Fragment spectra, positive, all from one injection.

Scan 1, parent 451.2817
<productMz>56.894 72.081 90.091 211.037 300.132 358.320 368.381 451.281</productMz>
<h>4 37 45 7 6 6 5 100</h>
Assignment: Ion formula probably C27H40NaO4+. This ion alone may not settle the call. Retention time: 7.5 min.

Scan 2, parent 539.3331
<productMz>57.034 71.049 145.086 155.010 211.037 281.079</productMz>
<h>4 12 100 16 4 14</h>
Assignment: Ion formula probably C26H52O9P+. Retention time: 7.5 min.
Peaks:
57.034 C3H5O+
71.049 C4H7O+
145.086 C7H13O3+
155.010 C3H8O5P+
211.037 C6H12O6P+
281.079 C10H18O7P+

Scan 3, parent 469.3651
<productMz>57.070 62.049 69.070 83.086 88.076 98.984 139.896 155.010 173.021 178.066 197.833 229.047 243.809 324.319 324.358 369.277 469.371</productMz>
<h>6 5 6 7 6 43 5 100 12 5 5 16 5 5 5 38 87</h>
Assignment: Small ions: 88.076 C4H10NO+, 83.086 C6H11+, 69.070 C5H9+, 57.070 C4H9+. Formula: undetermined. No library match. Retention time: 7.5 min.

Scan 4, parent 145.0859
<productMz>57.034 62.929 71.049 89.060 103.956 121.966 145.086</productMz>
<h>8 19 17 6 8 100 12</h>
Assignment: Composition C7H13O3+; not identified further. Possibly formed in the source. Some main peaks are unassigned, so the spectrum may be mixed. Retention time: 7.5 min.

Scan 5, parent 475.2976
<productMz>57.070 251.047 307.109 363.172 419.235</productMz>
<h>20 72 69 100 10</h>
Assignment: Tentatively bis(2,4-ditert-butylphenyl) hydrogen phosphate, CC(C)(C)c1ccc(OP(=O)(O)Oc2ccc(C(C)(C)C)cc2C(C)(C)C)c(C(C)(C)C)c1 (C28H43O4P, [M+H]+). Retention time: 7.6 min.
Peaks:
57.070 C4H9+
251.047 C12H12O4P+
307.109 C16H20O4P+ (loss of C12H24)
363.172 C20H28O4P+ (loss of C8H16)
419.235 C24H36O4P+ (loss of C4H8)
Candidates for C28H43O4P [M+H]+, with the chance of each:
58% bis(2,4-ditert-butylphenyl) hydrogen phosphate, CC(C)(C)c1ccc(OP(=O)(O)Oc2ccc(C(C)(C)C)cc2C(C)(C)C)c(C(C)(C)C)c1
42% something else

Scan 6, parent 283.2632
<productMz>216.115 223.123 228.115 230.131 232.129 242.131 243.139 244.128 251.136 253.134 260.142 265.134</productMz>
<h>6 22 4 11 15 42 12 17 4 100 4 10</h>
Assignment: Composition C18H35O2+; not identified further. This scan alone may not settle the call. Some main peaks are unassigned, so the spectrum may be mixed. Retention time: 7.6 min.

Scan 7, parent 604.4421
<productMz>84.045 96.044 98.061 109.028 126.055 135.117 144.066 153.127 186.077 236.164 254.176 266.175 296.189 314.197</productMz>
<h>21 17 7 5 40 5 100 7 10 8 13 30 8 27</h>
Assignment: Ion formula probably C32H62NO9+. Retention time: 7.7 min.
Peaks:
84.045 C4H6NO+
96.044 C5H6NO+
98.061 C5H8NO+
109.028 C6H5O2+
126.055 C6H8NO2+
135.117 C10H15+
144.066 C6H10NO3+
153.127 C10H17O+
186.077 C8H12NO4+
254.176 C14H24NO3+
266.175 C15H24NO3+
314.197 C16H28NO5+

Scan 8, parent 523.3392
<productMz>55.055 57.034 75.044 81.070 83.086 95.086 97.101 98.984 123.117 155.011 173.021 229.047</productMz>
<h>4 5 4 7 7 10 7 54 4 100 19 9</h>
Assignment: Likely formula C26H51O8P ([M+H]+, ion C26H52O8P+). Retention time: 7.7 min.
Peaks:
55.055 C4H7+
57.034 C3H5O+
75.044 C3H7O2+
81.070 C6H9+
83.086 C6H11+
95.086 C7H11+
97.101 C7H13+
98.984 H4O4P+
123.117 C9H15+
155.011 C3H8O5P+
173.021 C3H10O6P+
229.047 C6H14O7P+

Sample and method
Source given for the study: environmental samples
Mass spectrometer: Q Exactive
Method: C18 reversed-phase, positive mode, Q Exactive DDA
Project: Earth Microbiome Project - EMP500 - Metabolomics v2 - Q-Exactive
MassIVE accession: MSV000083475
